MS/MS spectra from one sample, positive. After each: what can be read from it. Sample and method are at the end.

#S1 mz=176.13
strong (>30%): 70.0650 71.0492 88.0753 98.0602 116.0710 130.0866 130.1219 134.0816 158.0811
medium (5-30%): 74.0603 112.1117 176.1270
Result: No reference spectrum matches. No confident formula. By mass alone: 134.0816 C5H12NO3+, 130.0866 C6H12NO2+, 116.0710 C5H10NO2+, 112.1117 C7H14N+, 74.0603 C3H8NO+, 71.0492 C4H7O+, 70.0650 C4H8N+. Possible markers: 70.0650 (proline immonium). It comes off at 8.4 min.

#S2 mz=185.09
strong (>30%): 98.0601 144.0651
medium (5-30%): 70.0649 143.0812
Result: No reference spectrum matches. No confident formula. By mass alone: 144.0651 C6H10NO3+, 143.0812 C6H11N2O2+, 70.0649 C4H8N+. It comes off at 8.4 min.

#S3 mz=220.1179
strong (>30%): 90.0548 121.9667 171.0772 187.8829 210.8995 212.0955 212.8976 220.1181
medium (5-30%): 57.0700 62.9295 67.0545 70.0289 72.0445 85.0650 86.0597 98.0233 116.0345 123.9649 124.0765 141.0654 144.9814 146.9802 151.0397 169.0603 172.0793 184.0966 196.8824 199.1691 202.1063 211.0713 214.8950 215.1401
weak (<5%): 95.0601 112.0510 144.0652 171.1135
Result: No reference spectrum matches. No confident formula. By mass alone: 141.0654 C6H9N2O2+, 116.0345 C4H6NO3+, 90.0548 C3H8NO2+, 86.0597 C4H8NO+, 85.0650 C5H9O+, 72.0445 C3H6NO+, 70.0289 C3H4NO+, 67.0545 C5H7+, 57.0700 C4H9+. It comes off at 8.4 min.

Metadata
Sample origin: Homo sapiens
Mass spectrometer: Q Exactive
Method: pHILIC, Q Exactive, positive mode MS/MS
Material: urine
Smoking: NonSmoker
Extract: chloroform/methanol/water (1:3:1)
Clinical group: resistant hypertension patients
Project: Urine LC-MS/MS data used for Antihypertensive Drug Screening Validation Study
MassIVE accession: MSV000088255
